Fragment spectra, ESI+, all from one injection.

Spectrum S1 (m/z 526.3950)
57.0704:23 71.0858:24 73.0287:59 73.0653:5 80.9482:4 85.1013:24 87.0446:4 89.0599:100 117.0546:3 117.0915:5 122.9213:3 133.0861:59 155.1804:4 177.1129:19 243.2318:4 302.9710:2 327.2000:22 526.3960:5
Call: Ion C26H56NO9+, likely [M+NH4]+ of C26H52O9; structure open. A better scan would help confirm this. RT 5.0 min.
Possible structures for C26H52O9 [M+NH4]+ (probability): CCCCCCCCCCCOCCOCCOCCOCCOCCOCCOCCOC=O (in silico): 0.08; CCCCCCCCCCCC(=O)OCCOCCOCCOCCOCCOCCOCCO: 0.05; something else: 0.87
Assigned peaks: m/z 526.3960 C26H56NO9+ (precursor); m/z 327.2000 C14H31O8+; m/z 177.1129 C8H17O4+; m/z 133.0861 C6H13O3+; m/z 117.0915 C6H13O2+; m/z 89.0599 C4H9O2+; m/z 85.1013 C6H13+; m/z 73.0653 C4H9O+; m/z 73.0287 C3H5O2+; m/z 71.0858 C5H11+; m/z 57.0704 C4H9+

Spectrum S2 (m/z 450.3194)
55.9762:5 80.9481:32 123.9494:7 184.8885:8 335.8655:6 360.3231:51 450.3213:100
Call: Best ion formula, uncertain: C26H44NO5+. A better scan would help confirm this. RT 5.1 min.

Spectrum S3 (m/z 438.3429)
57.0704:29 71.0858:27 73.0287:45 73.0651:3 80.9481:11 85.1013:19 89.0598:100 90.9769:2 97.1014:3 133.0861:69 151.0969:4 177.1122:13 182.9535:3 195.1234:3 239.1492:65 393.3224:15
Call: Ion C22H48NO7+, likely [M+NH4]+ of C22H44O7; structure open. Likely class: Carboxylic acids and derivatives. RT 5.1 min.
Assigned peaks: m/z 393.3224 C21H45O6+ (loss of CH3NO); m/z 239.1492 C10H23O6+; m/z 177.1122 C8H17O4+; m/z 133.0861 C6H13O3+; m/z 89.0598 C4H9O2+; m/z 85.1013 C6H13+; m/z 73.0287 C3H5O2+; m/z 71.0858 C5H11+; m/z 57.0704 C4H9+

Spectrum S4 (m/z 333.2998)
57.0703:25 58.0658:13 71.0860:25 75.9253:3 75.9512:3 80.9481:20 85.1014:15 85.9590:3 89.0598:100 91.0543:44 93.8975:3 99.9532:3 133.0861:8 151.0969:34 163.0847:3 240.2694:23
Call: Tentatively 2-[2-(2-tridecoxyethoxy)ethoxy]ethanol, CCCCCCCCCCCCCOCCOCCOCCO or a related isomer (C19H40O4, [M+H]+). RT 5.2 min.
Possible structures for C19H40O4 [M+H]+ (probability): 2-[2-(2-tridecoxyethoxy)ethoxy]ethanol, CCCCCCCCCCCCCOCCOCCOCCO: 0.55; 2-[2-[2-(11-methyldodecoxy)ethoxy]ethoxy]ethanol, CC(C)CCCCCCCCCCOCCOCCOCCO: 0.06; something else: 0.39
Assigned peaks: m/z 151.0969 C6H15O4+; m/z 91.0543 C7H7+; m/z 85.1014 C6H13+; m/z 71.0860 C5H11+; m/z 57.0703 C4H9+

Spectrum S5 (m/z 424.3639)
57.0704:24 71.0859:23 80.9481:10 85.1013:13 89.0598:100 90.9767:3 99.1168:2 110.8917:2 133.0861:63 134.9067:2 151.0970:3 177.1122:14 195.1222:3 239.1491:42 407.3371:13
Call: Tentatively Laureth-5, CCCCCCCCCCCCOCCOCCOCCOCCOCCO or a related isomer (C22H46O6, [M+NH4]+). RT 4.9 min.
Possible structures for C22H46O6 [M+NH4]+ (probability): Laureth-5, CCCCCCCCCCCCOCCOCCOCCOCCOCCO: 0.68; CCCCCC(C)CCCCCOCCOCCOCCOCCOCCO: 0.07; CCCCCCCCC(C)CCOCCOCCOCCOCCOCCO: 0.06; CCCCCCC(C)CCCCOCCOCCOCCOCCOCCO: 0.03; something else: 0.16
Assigned peaks: m/z 407.3371 C22H47O6+ (loss of NH3); m/z 239.1491 C10H23O6+; m/z 85.1013 C6H13+; m/z 71.0859 C5H11+; m/z 57.0704 C4H9+

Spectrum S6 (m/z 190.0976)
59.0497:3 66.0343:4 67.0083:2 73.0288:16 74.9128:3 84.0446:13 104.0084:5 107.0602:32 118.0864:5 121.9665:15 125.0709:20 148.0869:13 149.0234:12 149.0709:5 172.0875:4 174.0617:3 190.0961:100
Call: Mass differences fit H2O to 172.0875, C2H2O to 148.0869. Small ions: 107.0602 C6H7N2+, 84.0446 C4H6NO+, 66.0343 C4H4N+, 59.0497 C3H7O+. Commonly read as 84.0446 (glutamate or glutamine fragment), though other structures fit. RT 5.0 min.

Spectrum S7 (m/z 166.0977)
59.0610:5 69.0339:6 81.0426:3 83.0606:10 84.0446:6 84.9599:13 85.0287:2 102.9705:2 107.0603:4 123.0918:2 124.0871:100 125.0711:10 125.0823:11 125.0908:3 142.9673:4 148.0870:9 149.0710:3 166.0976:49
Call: Ion C8H12N3O+, likely [M+H]+ of C8H11N3O; structure open. RT 5.0 min.
Possible structures for C8H11N3O [M+H]+ (probability): N-(2,5-dimethylpyrimidin-4-yl)acetamide, CC(=O)Nc1nc(C)ncc1C (in silico): 0.09; CC(=O)Nc1cnc(C)nc1C (in silico): 0.04; CC(=O)Nc1nc(C)cnc1C (in silico): 0.04; something else: 0.83
Assigned peaks: m/z 166.0976 C8H12N3O+ (precursor); m/z 148.0870 C8H10N3+ (loss of H2O); m/z 125.0711 C6H9N2O+ (loss of C2H3N); m/z 124.0871 C6H10N3+ (loss of C2H2O); m/z 107.0603 C6H7N2+ (loss of C2H5NO); m/z 84.0446 C4H6NO+ (loss of C4H6N2); m/z 83.0606 C4H7N2+ (loss of C4H5NO); m/z 69.0339 C4H5O+ (loss of C4H7N3); m/z 59.0610 C2H7N2+

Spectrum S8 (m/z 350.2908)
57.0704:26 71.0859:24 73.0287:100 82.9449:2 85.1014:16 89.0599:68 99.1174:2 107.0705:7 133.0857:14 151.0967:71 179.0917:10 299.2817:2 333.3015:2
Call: Ion C18H40NO5+, likely [M+NH4]+ of C18H36O5; structure open. Likely class: Carboxylic acids and derivatives. RT 5.2 min.
Possible structures for C18H36O5 [M+NH4]+ (probability): CCCCCCCCCCCOCCOCCOCCOC=O (in silico): 0.19; something else: 0.81
Assigned peaks: m/z 179.0917 C7H15O5+; m/z 151.0967 C6H15O4+; m/z 107.0705 C4H11O3+; m/z 85.1014 C6H13+; m/z 73.0287 C3H5O2+; m/z 71.0859 C5H11+; m/z 57.0704 C4H9+

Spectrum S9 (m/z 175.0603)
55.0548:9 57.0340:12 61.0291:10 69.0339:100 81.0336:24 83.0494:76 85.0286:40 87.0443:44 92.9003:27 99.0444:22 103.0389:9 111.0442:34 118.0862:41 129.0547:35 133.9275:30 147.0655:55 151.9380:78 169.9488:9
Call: Ion C7H11O5+, likely [M+H]+ of C7H10O5; structure open. RT 5.0 min.
Possible structures (probability): O=COC1COC2C(O)COC12 as [M+H]+: 0.41; [2-(3,4-dihydroxyoxolan-2-yl)-2-hydroxyethyl] formate, O=COCC(O)C1OCC(O)C1O as [M+H-H2O]+: 0.06; 3,5,10,11-tetraoxatricyclo[6.2.1.02,6]undecan-7-ol, OC1C2COC(O2)C2OCOC12 as [M+H]+: 0.06; something else: 0.47
Assigned peaks: m/z 147.0655 C6H11O4+ (loss of CO); m/z 129.0547 C6H9O3+ (loss of CH2O2); m/z 111.0442 C6H7O2+ (loss of CH2O2 + H2O); m/z 103.0389 C4H7O3+ (loss of C3H4O2); m/z 99.0444 C5H7O2+ (loss of C2H4O3); m/z 87.0443 C4H7O2+ (loss of C3H4O3); m/z 85.0286 C4H5O2+ (loss of C3H6O3); m/z 83.0494 C5H7O+ (loss of C2H4O4); m/z 81.0336 C5H5O+ (loss of C2H6O4); m/z 69.0339 C4H5O+; m/z 61.0291 C2H5O2+; m/z 57.0340 C3H5O+; m/z 55.0548 C4H7+

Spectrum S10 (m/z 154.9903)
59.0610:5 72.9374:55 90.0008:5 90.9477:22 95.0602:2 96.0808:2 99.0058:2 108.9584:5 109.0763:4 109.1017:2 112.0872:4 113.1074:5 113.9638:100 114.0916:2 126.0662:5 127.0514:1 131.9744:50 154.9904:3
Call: Reads as inorganic or metal-containing ion. RT 5.0 min.

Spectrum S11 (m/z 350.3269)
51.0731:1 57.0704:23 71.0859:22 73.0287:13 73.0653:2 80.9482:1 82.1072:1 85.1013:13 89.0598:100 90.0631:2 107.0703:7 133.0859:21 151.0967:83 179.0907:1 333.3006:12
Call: Tentatively 2-[2-(2-tridecoxyethoxy)ethoxy]ethanol, CCCCCCCCCCCCCOCCOCCOCCO or a related isomer (C19H40O4, [M+NH4]+). RT 5.2 min.
Possible structures for C19H40O4 [M+NH4]+ (probability): 2-[2-(2-tridecoxyethoxy)ethoxy]ethanol, CCCCCCCCCCCCCOCCOCCOCCO: 0.58; 2-[2-[2-(11-methyldodecoxy)ethoxy]ethoxy]ethanol, CC(C)CCCCCCCCCCOCCOCCOCCO: 0.07; something else: 0.35
Assigned peaks: m/z 333.3006 C19H41O4+ (loss of NH3); m/z 151.0967 C6H15O4+; m/z 107.0703 C4H11O3+; m/z 85.1013 C6H13+; m/z 73.0287 C3H5O2+; m/z 71.0859 C5H11+; m/z 57.0704 C4H9+

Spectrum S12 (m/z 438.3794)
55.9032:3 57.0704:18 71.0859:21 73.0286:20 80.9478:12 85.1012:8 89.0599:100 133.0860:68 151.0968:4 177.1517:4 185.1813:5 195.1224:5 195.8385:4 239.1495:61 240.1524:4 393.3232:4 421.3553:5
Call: Ion C23H52NO6+, likely [M+NH4]+ of C23H48O6; structure open. Likely class: Organooxygen compounds. RT 5.1 min.
Possible structures for C23H48O6 [M+NH4]+ (probability): 2-[2-[2-[2-(2-tridecoxyethoxy)ethoxy]ethoxy]ethoxy]ethanol, CCCCCCCCCCCCCOCCOCCOCCOCCOCCO: 0.13; CCCCCCCCCCCC(C)OCCOCCOCCOCCOCCO (in silico): 0.08; CCCCCCCC(CCCCC)OCCOCCOCCOCCOCCO: 0.03; something else: 0.76
Assigned peaks: m/z 421.3553 C23H49O6+ (loss of NH3); m/z 393.3232 C21H45O6+ (loss of C2H7N); m/z 239.1495 C10H23O6+; m/z 195.1224 C8H19O5+; m/z 85.1012 C6H13+; m/z 73.0286 C3H5O2+; m/z 71.0859 C5H11+; m/z 57.0704 C4H9+

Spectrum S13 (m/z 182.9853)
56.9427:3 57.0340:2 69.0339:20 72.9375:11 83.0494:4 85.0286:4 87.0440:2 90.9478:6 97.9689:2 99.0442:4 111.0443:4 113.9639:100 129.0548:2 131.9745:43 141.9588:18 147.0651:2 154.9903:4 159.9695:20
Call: Reads as inorganic or metal-containing ion. RT 4.9 min.

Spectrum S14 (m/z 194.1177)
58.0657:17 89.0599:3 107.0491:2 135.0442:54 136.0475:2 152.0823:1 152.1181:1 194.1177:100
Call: Ion C11H16NO2+, likely [M]+ of C11H16NO2; structure open. RT 5.2 min.
Possible structures for C11H16NO2 [M]+ (probability): (4-carboxyphenyl)methyl-trimethylazanium, C[N+](C)(C)Cc1ccc(C(=O)O)cc1: 0.57; (3-carboxyphenyl)methyl-trimethylazanium, C[N+](C)(C)Cc1cccc(C(=O)O)c1: 0.06; something else: 0.37
Assigned peaks: m/z 194.1177 C11H16NO2+ (precursor); m/z 135.0442 C8H7O2+ (loss of C3H9N); m/z 58.0657 C3H8N+

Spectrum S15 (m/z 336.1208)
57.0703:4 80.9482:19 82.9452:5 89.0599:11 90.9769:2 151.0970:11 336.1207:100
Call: The ion is C18H19NNaO4+. Another ion of the same compound would help confirm this. RT 5.0 min.

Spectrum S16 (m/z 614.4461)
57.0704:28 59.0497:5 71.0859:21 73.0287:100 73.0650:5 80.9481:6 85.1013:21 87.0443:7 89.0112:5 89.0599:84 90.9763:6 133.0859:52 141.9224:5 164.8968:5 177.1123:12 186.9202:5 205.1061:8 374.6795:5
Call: Best ion formula, uncertain: C30H64NO11+. This spectrum alone may not be enough to confirm it. RT 5.0 min.
Assigned peaks: m/z 205.1061 C9H17O5+; m/z 177.1123 C8H17O4+; m/z 133.0859 C6H13O3+; m/z 89.0599 C4H9O2+; m/z 87.0443 C4H7O2+; m/z 85.1013 C6H13+; m/z 73.0650 C4H9O+; m/z 73.0287 C3H5O2+; m/z 71.0859 C5H11+; m/z 59.0497 C3H7O+; m/z 57.0704 C4H9+

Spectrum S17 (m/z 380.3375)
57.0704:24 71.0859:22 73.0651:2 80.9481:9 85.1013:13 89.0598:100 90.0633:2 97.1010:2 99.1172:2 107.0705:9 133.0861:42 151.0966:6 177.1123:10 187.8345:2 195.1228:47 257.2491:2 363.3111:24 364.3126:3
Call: [M+NH4]+ of C20H42O5; probably 3,6,9,12-Tetraoxatetracosan-1-ol, CCCCCCCCCCCCOCCOCCOCCOCCO or a near isomer. Likely class: Organooxygen compounds. RT 5.0 min.
Possible structures for C20H42O5 [M+NH4]+ (probability): 3,6,9,12-Tetraoxatetracosan-1-ol, CCCCCCCCCCCCOCCOCCOCCOCCO: 0.76; 2-[2-[2-[2-(9-methylundecoxy)ethoxy]ethoxy]ethoxy]ethanol, CCC(C)CCCCCCCCOCCOCCOCCOCCO: 0.03; 2-[2-[2-[2-(10-methylundecoxy)ethoxy]ethoxy]ethoxy]ethanol, CC(C)CCCCCCCCCOCCOCCOCCOCCO: 0.03; something else: 0.18
Assigned peaks: m/z 363.3111 C20H43O5+ (loss of NH3); m/z 195.1228 C8H19O5+; m/z 151.0966 C6H15O4+; m/z 107.0705 C4H11O3+; m/z 85.1013 C6H13+; m/z 71.0859 C5H11+; m/z 57.0704 C4H9+

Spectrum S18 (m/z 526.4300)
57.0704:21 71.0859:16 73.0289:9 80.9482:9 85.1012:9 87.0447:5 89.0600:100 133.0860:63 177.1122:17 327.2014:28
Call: [M+NH4]+ of C27H56O8; probably CCCCCCCCCCCCCOCCOCCOCCOCCOCCOCCOCCO or a near isomer. RT 5.1 min.
Possible structures for C27H56O8 [M+NH4]+ (probability): CCCCCCCCCCCCCOCCOCCOCCOCCOCCOCCOCCO: 0.70; CC(C)CCCCCCCCCCOCCOCCOCCOCCOCCOCCOCCO: 0.04; something else: 0.26
Assigned peaks: m/z 327.2014 C14H31O8+; m/z 87.0447 C4H7O2+; m/z 85.1012 C6H13+; m/z 73.0289 C3H5O2+; m/z 71.0859 C5H11+; m/z 57.0704 C4H9+

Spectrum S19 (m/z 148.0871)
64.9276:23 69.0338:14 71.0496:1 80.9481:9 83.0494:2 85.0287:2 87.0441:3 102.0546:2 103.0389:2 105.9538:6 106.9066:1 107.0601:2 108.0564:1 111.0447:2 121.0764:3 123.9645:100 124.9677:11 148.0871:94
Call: Best ion formula, uncertain: C8H10N3+. A better scan would help confirm this. Much of the strong signal is not assigned to this ion. RT 5.2 min.

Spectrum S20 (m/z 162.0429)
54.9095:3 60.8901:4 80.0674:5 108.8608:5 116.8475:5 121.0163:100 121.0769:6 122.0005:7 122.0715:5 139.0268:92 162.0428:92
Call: Likely calcium adduct ion: CaC2H10N4O2+. RT 5.0 min.

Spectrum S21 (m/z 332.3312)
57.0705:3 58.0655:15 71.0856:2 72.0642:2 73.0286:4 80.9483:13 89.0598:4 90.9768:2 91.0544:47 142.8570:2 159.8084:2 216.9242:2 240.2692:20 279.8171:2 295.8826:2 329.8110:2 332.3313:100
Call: [M]+ of C23H42N; probably Benzyl-dimethyl-tetradecylammonium, CCCCCCCCCCCCCC[N+](C)(C)Cc1ccccc1 or a near isomer. Likely class: Benzene and substituted derivatives. A better scan would help confirm this. RT 5.2 min.
Possible structures for C23H42N [M]+ (probability): Benzyl-dimethyl-tetradecylammonium, CCCCCCCCCCCCCC[N+](C)(C)Cc1ccccc1: 0.90; something else: 0.10
Assigned peaks: m/z 332.3313 C23H42N+ (precursor); m/z 240.2692 C16H34N+ (loss of C7H8); m/z 91.0544 C7H7+; m/z 58.0655 C3H8N+; m/z 57.0705 C4H9+

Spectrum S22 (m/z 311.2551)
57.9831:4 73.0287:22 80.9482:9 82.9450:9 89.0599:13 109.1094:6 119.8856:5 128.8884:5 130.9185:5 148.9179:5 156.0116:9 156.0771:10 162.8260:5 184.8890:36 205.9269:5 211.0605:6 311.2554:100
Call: Best ion formula, uncertain: C17H36NaO3+. Another ion of the same compound would help confirm this. RT 5.2 min.

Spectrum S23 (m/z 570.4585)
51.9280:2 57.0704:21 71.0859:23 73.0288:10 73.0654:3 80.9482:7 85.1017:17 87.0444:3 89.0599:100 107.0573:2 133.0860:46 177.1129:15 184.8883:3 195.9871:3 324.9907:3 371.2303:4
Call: Tentatively CCCCCCCCCCCCCOCCOCCOCCOCCOCCOCCOCCOCCO or a related isomer (C29H60O9, [M+NH4]+). Likely class: Organooxygen compounds. RT 5.1 min.
Possible structures for C29H60O9 [M+NH4]+ (probability): CCCCCCCCCCCCCOCCOCCOCCOCCOCCOCCOCCOCCO: 0.55; CC(C)CCCCCCCCCCOCCOCCOCCOCCOCCOCCOCCOCCO: 0.05; CCCCCCCCCCCC(C)OCCOCCOCCOCCOCCOCCOCCOCCO: 0.04; something else: 0.36
Assigned peaks: m/z 177.1129 C8H17O4+; m/z 133.0860 C6H13O3+; m/z 89.0599 C4H9O2+; m/z 85.1017 C6H13+; m/z 73.0288 C3H5O2+; m/z 71.0859 C5H11+; m/z 57.0704 C4H9+

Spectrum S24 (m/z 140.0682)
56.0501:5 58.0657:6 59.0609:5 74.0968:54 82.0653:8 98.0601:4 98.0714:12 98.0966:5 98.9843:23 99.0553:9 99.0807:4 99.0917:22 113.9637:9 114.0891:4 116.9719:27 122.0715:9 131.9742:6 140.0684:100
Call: Small ions: 99.0553 C4H7N2O+, 58.0657 C3H8N+, 56.0501 C3H6N+. RT 5.2 min.

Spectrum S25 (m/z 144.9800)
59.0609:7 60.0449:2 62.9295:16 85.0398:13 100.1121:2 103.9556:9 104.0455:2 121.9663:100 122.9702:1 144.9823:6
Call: Reads as inorganic or metal-containing ion. A better scan would help confirm this. RT 5.1 min.

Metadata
MS platform: Q Exactive
Preparation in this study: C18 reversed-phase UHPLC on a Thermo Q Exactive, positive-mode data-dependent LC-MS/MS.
Run type: standard
Material: standard mix
Method: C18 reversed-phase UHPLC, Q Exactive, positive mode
Data set: EMP 500 Metabolomics
Keywords: EMP500, Earth Microbiome Project, Metabolomics
Repository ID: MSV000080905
